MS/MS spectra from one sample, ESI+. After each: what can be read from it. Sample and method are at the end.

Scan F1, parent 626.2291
tall (above 25% of base peak): 525.1445 [C33H21N2O5+] / 121.0285 [C7H5O2+] / 262.0866 [C17H12NO2+] / 553.1403 [C34H21N2O6+] / 585.1453 / 432.1416
medium (5-25%): 366.1124 [C24H16NO3+] / 431.1412 [C28H19N2O3+] / 497.1486 [C32H21N2O4+] / 379.1090 [C24H15N2O3+] / 389.1250 [C23H19NO5+•] / 481.1541 [C32H21N2O3+] / 407.1031 [C25H15N2O4+] / 281.0989 / 181.0861 [C10H13O3+] / 509.1503 [C33H21N2O4+] / 405.1224 [C26H17N2O3+] / 274.0856 [C18H12NO2+] / 368.1404 [C23H18N3O2+] / 404.1483 [C24H22NO5+] / 319.0840 / 388.1209
Annotation: Tentative composition C38H32N3O6+. This ion alone may not settle the call. Estimated probability 0.64. Retention time: 275 s.

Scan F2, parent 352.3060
tall (above 25% of base peak): 89.0598 / 335.2875 / 195.1226 [C8H19O5+] / 133.0860 / 85.1013 [C6H13+]
medium (5-25%): 81.0702 [C6H9+] / 95.0855 [C7H11+] / 109.1014 [C8H13+] / 121.1013 [C9H13+] / 107.0702 [C4H11O3+] / 151.0974 [C6H15O4+] / 97.1010 [C7H13+] / 83.0855 [C6H11+] / 317.2846 / 177.1113 / 241.9993 / 345.0573 / 87.9770 / 252.2897
short (below 5%): 172.1040
Annotation: C18H42NO5+; most likely C18H38O5 as [M+NH4]+. No structure assigned. Estimated probability 0.77. Retention time: 301 s.
Structure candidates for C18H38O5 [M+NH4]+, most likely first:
  0.44 2-[2-[2-(2-decoxyethoxy)ethoxy]ethoxy]ethanol, CCCCCCCCCCOCCOCCOCCOCCO
  0.56 not listed

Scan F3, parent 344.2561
tall (above 25% of base peak): 344.2563 [C20H35NNaO2+ (precursor)]
medium (5-25%): 163.0755 [C10H11O2+] / 105.0336 [C7H5O+] / 164.0789 / 106.0370
short (below 5%): 95.0492 [C6H7O+]
Annotation: A weak lead: NAE 18:3, C20H35NO2, [M+Na]+. This ion alone may not settle the call. Estimated probability 0.54. Retention time: 313 s.

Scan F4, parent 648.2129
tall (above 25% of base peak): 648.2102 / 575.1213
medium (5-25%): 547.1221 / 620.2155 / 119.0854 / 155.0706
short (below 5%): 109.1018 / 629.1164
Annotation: Small ions: 155.0706 C8H11O3+, 119.0854 C9H11+, 109.1018 C8H13+. Retention time: 275 s.

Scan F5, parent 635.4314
tall (above 25% of base peak): 109.1013 [C8H13+]
medium (5-25%): 147.0806 [C10H11O+] / 83.0860 [C6H11+] / 107.0857 [C8H11+] / 119.0853 [C9H11+] / 135.0807 [C9H11O+] / 133.1017 [C10H13+] / 157.1015 [C12H13+] / 221.1537 [C14H21O2+] / 105.0703 [C8H9+] / 159.1168 [C12H15+] / 181.1223 [C11H17O2+] / 81.0698 [C6H9+] / 123.0808 [C8H11O+] / 617.4167 / 125.0963 [C8H13O+] / 121.1011 [C9H13+] / 209.1331 [C16H17+] / 95.0492 [C6H7O+] / 173.0950 / 145.1015 [C11H13+] / 143.0855 [C11H11+]
Annotation: Tentative composition C40H59O6+. Estimated probability 0.57. Retention time: 304 s.

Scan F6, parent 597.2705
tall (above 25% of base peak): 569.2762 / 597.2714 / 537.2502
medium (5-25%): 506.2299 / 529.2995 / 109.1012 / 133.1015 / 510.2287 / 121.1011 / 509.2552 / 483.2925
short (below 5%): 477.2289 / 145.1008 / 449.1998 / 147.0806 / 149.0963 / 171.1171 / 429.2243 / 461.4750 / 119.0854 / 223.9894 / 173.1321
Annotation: Neutral losses: CO to 569.2762, C2H4O2 to 537.2502. Small ions: 133.1015 C10H13+, 121.1011 C9H13+, 109.1012 C8H13+. Candidate ion formulas, none certain: C28H46NaO10S+ (score 0.17, explains 91%). Retention time: 313 s.

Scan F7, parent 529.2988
tall (above 25% of base peak): 529.2985 [C25H46NaO10+ (precursor)] / 483.2934 [C24H44NaO8+]
medium (5-25%): 299.2586 [C18H35O3+] / 85.0285 [C4H5O2+] / 95.0856 [C7H11+] / 127.0390 [C6H7O3+] / 81.0699 [C6H9+]
short (below 5%): 109.1015 [C8H13+] / 111.1169 [C8H15+] / 97.1011 [C7H13+] / 109.0282 [C6H5O2+] / 145.0500 [C6H9O4+] / 97.0283 / 151.1484 / 402.9415 / 185.0431 / 101.0236 / 209.7680 / 123.1170 / 152.9074 / 85.1010 / 233.7567
Annotation: C25H46NaO10+; most likely C25H46O10 as [M+Na]+. No structure assigned. This ion alone may not settle the call. Estimated probability 0.83. Retention time: 315 s.

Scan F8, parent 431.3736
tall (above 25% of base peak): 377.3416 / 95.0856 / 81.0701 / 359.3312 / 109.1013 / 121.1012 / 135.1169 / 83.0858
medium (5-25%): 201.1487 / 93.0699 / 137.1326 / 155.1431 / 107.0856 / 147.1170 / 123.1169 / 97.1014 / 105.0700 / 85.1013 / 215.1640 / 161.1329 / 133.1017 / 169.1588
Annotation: Neutral losses: 3 H2O to 377.3416. Candidate ion formulas, none certain: C25H51O5+ (score 0.90, explains 100%). The first would be C25H50O5 as [M+H]+. Assuming C25H51O5+: main product ions: 377.3416 C25H45O2+, 359.3312 C25H43O+, 215.1640 C12H23O3+, 201.1487 C11H21O3+, 169.1588 C11H21O+, 161.1329 C12H17+, 155.1431 C10H19O+, 147.1170 C11H15+, 137.1326 C10H17+, 135.1169 C10H15+, 133.1017 C10H13+, 123.1169 C9H15+, 121.1012 C9H13+, 109.1013 C8H13+, 107.0856 C8H11+, 105.0700 C8H9+, 97.1014 C7H13+, 95.0856 C7H11+, 93.0699 C7H9+, 85.1013 C6H13+, 83.0858 C6H11+, 81.0701 C6H9+. Retention time: 285 s.

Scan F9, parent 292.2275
tall (above 25% of base peak): 292.2265 [C18H30NO2+ (precursor)] / 147.1168 [C11H15+] / 189.1637 [C14H21+] / 133.1011 [C10H13+] / 93.0700 [C7H9+] / 119.0856 [C9H11+] / 105.0700 [C8H9+] / 91.0543 [C7H7+] / 79.0544 [C6H7+] / 213.1638 [C16H21+] / 231.1747 [C16H23O+] / 107.0855 [C8H11+] / 171.1168 / 95.0856 [C7H11+] / 81.0701 [C6H9+] / 145.1013 [C11H13+] / 121.1013 [C9H13+]
medium (5-25%): 157.1015 [C12H13+] / 135.1169 [C10H15+] / 131.0856 [C10H11+] / 149.0964 [C10H13O+] / 109.1012 [C8H13+]
Annotation: A weak lead: NAE 16:3;O, C18H31NO3, [M+H-H2O]+. Estimated probability 0.50. Retention time: 273 s.

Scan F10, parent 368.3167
tall (above 25% of base peak): 333.2791 [C22H37O2+] / 95.0857 [C7H11+] / 81.0701 [C6H9+] / 109.1011 [C8H13+] / 121.1014 [C9H13+] / 123.1172 [C9H15+] / 350.3051 [C22H40NO2+] / 263.2371 [C18H31O+] / 135.1171 [C10H15+] / 351.2905 [C22H39O3+]
medium (5-25%): 107.0857 [C8H11+] / 149.1322 [C11H17+] / 327.0775 / 93.0700 [C7H9+] / 315.2690 [C22H35O+] / 97.1013 [C7H13+] / 83.0857 [C6H11+] / 308.2936 / 163.1484 [C12H19+] / 193.1586 [C13H21O+] / 133.1011 [C10H13+] / 240.1962 [C14H26NO2+]
Annotation: A weak lead: FA 20:1 amide of glycine, C22H41NO3, [M+H]+. Estimated probability 0.51. Retention time: 298 s.

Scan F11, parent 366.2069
tall (above 25% of base peak): 366.2068 [C23H28NO3+ (precursor)] / 230.0815 [C13H12NO3+]
medium (5-25%): 331.2634 / 244.0971 [C14H14NO3+] / 284.1284 [C17H18NO3+] / 258.1131 [C15H16NO3+]
short (below 5%): 310.1437 [C19H20NO3+] / 303.2687 / 272.1282 [C16H18NO3+] / 95.0856 / 256.0983 / 121.0648 / 270.1128 / 81.0702 / 218.0809 / 165.1273 / 296.1282 / 161.1328
Annotation: Tentative composition C23H28NO3+. Estimated probability 0.63. Retention time: 288 s.
Structure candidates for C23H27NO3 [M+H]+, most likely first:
  0.36 Leporin A, CC=CC1Oc2c(-c3ccccc3)cn(OC)c(=O)c2C2C(C)CCCC12
  0.64 not listed

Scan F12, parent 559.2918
tall (above 25% of base peak): 198.1280 [C14H16N+] / 120.0810 [C8H10N+] / 174.1277 [C12H16N+] / 559.2861 [C32H39N4O5+ (precursor)] / 531.2988 [C31H39N4O4+] / 221.0961 [C16H13O+] / 155.0856 [C12H11+]
medium (5-25%): 412.2237 [C23H30N3O4+] / 278.1173 [C18H16NO2+] / 384.2266 / 193.1016 [C15H13+] / 282.1450 [C13H20N3O4+] / 117.0700 [C9H9+] / 165.1025 [C9H13N2O+] / 250.1223 [C17H16NO+] / 440.2158 / 313.1561 [C18H21N2O3+] / 238.1231 [C16H16NO+] / 129.1018 [C6H13N2O+] / 254.1495 [C12H20N3O3+] / 183.0772 [C8H11N2O3+] / 89.0598
Annotation: Tentative composition C32H39N4O5+. This ion alone may not settle the call. Estimated probability 0.66. Retention time: 279 s.

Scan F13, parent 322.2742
tall (above 25% of base peak): 81.0701 [C6H9+] / 95.0856 [C7H11+] / 93.0700 [C7H9+] / 121.1012 [C9H13+] / 109.1013 [C8H13+] / 107.0856 [C8H11+] / 322.2744 [C20H36NO2+ (precursor)] / 79.0545 [C6H7+] / 135.1169 [C10H15+] / 261.2215 [C18H29O+] / 304.2633 [C20H34NO+]
medium (5-25%): 123.1168 [C9H15+] / 149.1327 [C11H17+] / 131.0856 [C10H11+] / 91.0543 [C7H7+] / 133.1014 [C10H13+] / 159.1172 [C12H15+] / 243.2106 [C18H27+] / 105.0700 [C8H9+] / 147.1170 [C11H15+] / 119.0857 [C9H11+] / 173.1327 [C13H17+]
Annotation: A weak lead: NAE 18:3, C20H35NO2, [M+H]+. Estimated probability 0.58. Retention time: 312 s.

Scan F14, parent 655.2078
tall (above 25% of base peak): 431.1394 [C28H19N2O3+] / 388.1210 [C26H16N2O2+•] / 137.0598 [C8H9O2+] / 403.1443 [C27H19N2O2+]
medium (5-25%): 274.0866 [C18H12NO2+] / 623.1830 [C38H27N2O7+] / 360.1271 / 372.1264 / 531.1345 / 371.1180 [C26H15N2O+] / 563.1605 [C36H23N2O5+] / 416.1170
short (below 5%): 475.1438 [C33H19N2O2+] / 417.1208 / 121.0287 [C7H5O2+] / 375.1501 [C26H19N2O+] / 591.1558 [C37H23N2O6+] / 285.1019 / 487.1289 / 387.1126 / 359.1202 / 151.0755
Annotation: Tentative composition C39H31N2O8+. Estimated probability 0.57. Retention time: 269 s.

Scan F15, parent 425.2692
tall (above 25% of base peak): 109.1013 [C8H13+]
medium (5-25%): 105.0700 [C8H9+] / 135.0804 [C9H11O+] / 159.0806 [C11H11O+] / 95.0492 [C6H7O+] / 119.0857 [C9H11+] / 81.0701 [C6H9+] / 227.1432 [C16H19O+]
short (below 5%): 179.1070 [C11H15O2+] / 145.1012 [C11H13+] / 143.0856 / 127.1120 / 255.1372 / 220.9346 / 199.1123 / 157.1011 / 90.9769 / 79.0545 / 209.1326 / 93.0700 / 137.0961 / 133.0651
Annotation: Tentatively Apo-10a(2)-fucoxanthinal, CC(C=CC=O)=CC=CC=C(C)C=CC=C(C)C(=O)CC12OC1(C)CC(O)CC2(C)C or a related isomer (C27H36O4, [M+H]+). Likely class: Prenol lipids. Estimated probability 0.51. Retention time: 289 s.
Structure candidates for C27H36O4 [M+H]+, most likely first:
  0.40 Apo-10a(2)-fucoxanthinal, CC(C=CC=O)=CC=CC=C(C)C=CC=C(C)C(=O)CC12OC1(C)CC(O)CC2(C)C
  0.05 CC(C=CC=O)=CC=CC=C(C)C=CC=C(C)C(=O)CC(=O)C1(C)CC(O)CC1(C)C (in silico)
  0.55 not listed

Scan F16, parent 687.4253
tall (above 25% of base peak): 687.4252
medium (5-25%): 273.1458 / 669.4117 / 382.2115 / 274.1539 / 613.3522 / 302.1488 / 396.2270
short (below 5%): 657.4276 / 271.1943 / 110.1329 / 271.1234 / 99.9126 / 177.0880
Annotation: Candidate ion formulas, none certain: C42H56N4NaO3+ (score 0.09, explains 90%). Retention time: 274 s.

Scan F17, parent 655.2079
tall (above 25% of base peak): 137.0598 [C8H9O2+] / 443.1028 [C28H15N2O4+] / 519.1555 [C31H23N2O6+]
medium (5-25%): 459.1342 [C29H19N2O4+] / 431.1393 [C28H19N2O3+] / 623.1814 [C38H27N2O7+] / 487.1285 [C30H19N2O5+] / 371.1191 [C26H15N2O+] / 447.1330 [C28H19N2O4+] / 372.1248 [C23H18NO4+] / 427.1058 / 444.1118
short (below 5%): 400.1198 [C24H18NO5+] / 458.1270 / 428.1137 [C25H18NO6+] / 460.1435 / 373.1358 / 432.1480 / 374.1418 / 399.1129 / 401.1272 / 416.1165
Annotation: C39H31N2O8+; most likely C39H30N2O8 as [M+H]+. No structure assigned. A better scan would help confirm this. Estimated probability 0.77. Retention time: 292 s.

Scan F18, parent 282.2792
tall (above 25% of base peak): 282.2792 [C18H36NO+ (precursor)] / 97.1013 [C7H13+] / 83.0857 [C6H11+] / 95.0857 [C7H11+] / 247.2420 [C18H31+] / 135.1170 [C10H15+] / 265.2527 [C18H33O+] / 121.1017 [C9H13+]
medium (5-25%): 81.0701 [C6H9+] / 111.1170 [C8H15+] / 149.1325 [C11H17+] / 109.1013 [C8H13+] / 100.0757 [C5H10NO+] / 97.0648 [C6H9O+] / 114.0914 [C6H12NO+] / 107.0856 [C8H11+] / 85.1013 [C6H13+] / 111.0806 [C7H11O+] / 93.0699 [C7H9+] / 123.1173 [C9H15+] / 125.0964 [C8H13O+] / 163.1483
Annotation: A weak lead: FA 18:1 amide, C18H35NO, [M+H]+. Estimated probability 0.52. Retention time: 303 s.

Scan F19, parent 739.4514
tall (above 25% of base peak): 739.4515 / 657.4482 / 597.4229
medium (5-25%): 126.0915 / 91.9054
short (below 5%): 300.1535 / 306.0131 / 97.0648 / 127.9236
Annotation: Small ions: 126.0915 C7H12NO+, 97.0648 C6H9O+. Retention time: 308 s.

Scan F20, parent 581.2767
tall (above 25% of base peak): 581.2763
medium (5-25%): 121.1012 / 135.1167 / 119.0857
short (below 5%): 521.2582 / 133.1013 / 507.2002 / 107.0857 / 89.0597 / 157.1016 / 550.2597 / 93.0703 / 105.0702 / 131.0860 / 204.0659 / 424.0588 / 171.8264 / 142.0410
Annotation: Small ions: 157.1016 C12H13+, 135.1167 C10H15+, 133.1013 C10H13+, 131.0860 C10H11+, 121.1012 C9H13+, 119.0857 C9H11+, 107.0857 C8H11+, 105.0702 C8H9+, 93.0703 C7H9+, 89.0597 C4H9O2+. Retention time: 310 s.

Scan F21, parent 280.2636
tall (above 25% of base peak): 81.0702 [C6H9+] / 95.0857 [C7H11+] / 245.2269 [C18H29+] / 109.1013 [C8H13+] / 263.2372 [C18H31O+] / 280.2643 [C18H34NO+ (precursor)] / 97.1013 [C7H13+] / 83.0856 [C6H11+] / 123.1167 [C9H15+] / 133.1012 [C10H13+] / 119.0857 [C9H11+] / 147.1174 [C11H15+] / 149.1328 [C11H17+]
medium (5-25%): 135.1170 [C10H15+] / 121.1016 [C9H13+] / 161.1328 / 107.0858 [C8H11+] / 163.1484 [C12H19+] / 100.0759 [C5H10NO+] / 93.0699 [C7H9+] / 97.0651 [C6H9O+] / 91.0543 [C7H7+]
Annotation: Likely the lipid FA 18:2 amide (C18H33NO, [M+H]+). Estimated probability 0.78. Retention time: 282 s.

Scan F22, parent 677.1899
tall (above 25% of base peak): 540.1295 [C31H21N2NaO6+•] / 677.1906 [C39H30N2NaO8+ (precursor)] / 453.1215 [C28H18N2NaO3+]
medium (5-25%): 219.0633 [C10H12NaO4+] / 645.1630 [C38H26N2NaO7+] / 541.1395
short (below 5%): 91.9039 / 525.1055 / 526.1118
Annotation: Tentative composition C39H30N2NaO8+. This ion alone may not settle the call. Estimated probability 0.75. Retention time: 269 s.

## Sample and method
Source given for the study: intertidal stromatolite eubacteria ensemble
Mass spectrometer: Q Exactive
Preparation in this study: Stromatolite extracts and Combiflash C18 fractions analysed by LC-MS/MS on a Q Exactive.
Run details: setting: intertidal pool
Title: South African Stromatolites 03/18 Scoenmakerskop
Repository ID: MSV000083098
